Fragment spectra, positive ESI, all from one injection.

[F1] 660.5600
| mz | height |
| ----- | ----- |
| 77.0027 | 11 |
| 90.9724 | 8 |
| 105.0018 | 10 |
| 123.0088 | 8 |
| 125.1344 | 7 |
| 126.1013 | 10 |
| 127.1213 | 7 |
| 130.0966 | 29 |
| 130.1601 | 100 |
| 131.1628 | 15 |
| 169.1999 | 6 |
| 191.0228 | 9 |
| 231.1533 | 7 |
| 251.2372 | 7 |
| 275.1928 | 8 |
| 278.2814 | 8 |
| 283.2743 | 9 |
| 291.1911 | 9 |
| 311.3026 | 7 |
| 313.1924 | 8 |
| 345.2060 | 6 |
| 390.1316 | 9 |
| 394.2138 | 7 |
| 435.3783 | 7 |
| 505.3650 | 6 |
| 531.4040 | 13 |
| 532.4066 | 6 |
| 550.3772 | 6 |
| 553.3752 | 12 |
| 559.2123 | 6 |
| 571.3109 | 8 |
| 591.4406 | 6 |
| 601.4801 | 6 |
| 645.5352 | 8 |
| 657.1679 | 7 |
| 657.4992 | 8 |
Fragments with one fitting formula: 130.1601 C8H20N+, 130.0966 C5H12N3O+. Retention 10.9 min.

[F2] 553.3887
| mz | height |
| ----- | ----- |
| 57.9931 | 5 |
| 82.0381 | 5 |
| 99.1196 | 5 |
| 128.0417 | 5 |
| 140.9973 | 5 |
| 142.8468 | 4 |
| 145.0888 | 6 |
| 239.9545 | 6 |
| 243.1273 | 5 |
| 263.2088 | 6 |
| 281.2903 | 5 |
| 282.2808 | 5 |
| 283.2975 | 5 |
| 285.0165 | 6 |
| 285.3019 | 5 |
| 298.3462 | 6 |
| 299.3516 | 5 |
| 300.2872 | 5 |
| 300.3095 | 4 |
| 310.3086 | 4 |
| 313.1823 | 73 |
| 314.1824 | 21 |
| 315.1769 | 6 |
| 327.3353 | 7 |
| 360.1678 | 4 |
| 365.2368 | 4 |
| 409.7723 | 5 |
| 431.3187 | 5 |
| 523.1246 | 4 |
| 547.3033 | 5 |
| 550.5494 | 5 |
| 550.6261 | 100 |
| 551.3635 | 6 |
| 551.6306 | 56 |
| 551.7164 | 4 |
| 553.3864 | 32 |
Tentative composition C30H58NaO5S+. This scan alone may not settle the call. Some main peaks are unassigned, so the spectrum may be mixed. Retention 10.8 min.

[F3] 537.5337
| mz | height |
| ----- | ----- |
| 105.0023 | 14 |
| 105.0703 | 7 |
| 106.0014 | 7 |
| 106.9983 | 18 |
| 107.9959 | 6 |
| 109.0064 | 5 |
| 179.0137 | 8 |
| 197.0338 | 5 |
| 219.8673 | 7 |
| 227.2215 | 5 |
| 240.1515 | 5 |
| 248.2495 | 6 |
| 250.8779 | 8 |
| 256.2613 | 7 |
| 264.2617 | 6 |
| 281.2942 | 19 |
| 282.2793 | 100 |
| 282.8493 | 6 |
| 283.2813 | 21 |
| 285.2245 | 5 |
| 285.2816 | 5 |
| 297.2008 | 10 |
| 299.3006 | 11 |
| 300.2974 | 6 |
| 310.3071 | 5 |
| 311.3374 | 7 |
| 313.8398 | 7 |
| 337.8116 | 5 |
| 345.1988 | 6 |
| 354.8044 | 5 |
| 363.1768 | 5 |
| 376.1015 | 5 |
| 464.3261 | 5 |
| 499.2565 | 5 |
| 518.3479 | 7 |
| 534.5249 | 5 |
Ion C34H69N2O2+, likely [M+H]+ of C34H68N2O2; structure open. This scan alone may not settle the call. Estimated probability 0.75. Retention 10.9 min.
Peak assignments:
- 105.0703: C8H9+
- 281.2942: C18H37N2+
- 282.2793: C18H36NO+
Ranked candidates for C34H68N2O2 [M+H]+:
- N-[2-(hexadecanoylamino)ethyl]hexadecanamide, CCCCCCCCCCCCCCCC(=O)NCCNC(=O)CCCCCCCCCCCCCCC: 0.28
- 2-hexyl-N-[2-(2-hexyldecanoylamino)ethyl]decanamide, CCCCCCCCC(CCCCCC)C(=O)NCCNC(=O)C(CCCCCC)CCCCCCCC: 0.03
- other: 0.69

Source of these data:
Species named by the depositors: Homo sapiens
Acquired on: maXis
Preparation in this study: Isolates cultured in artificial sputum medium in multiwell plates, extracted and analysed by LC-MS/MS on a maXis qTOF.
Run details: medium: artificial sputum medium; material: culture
Title: CF Strains ASM Media
Repository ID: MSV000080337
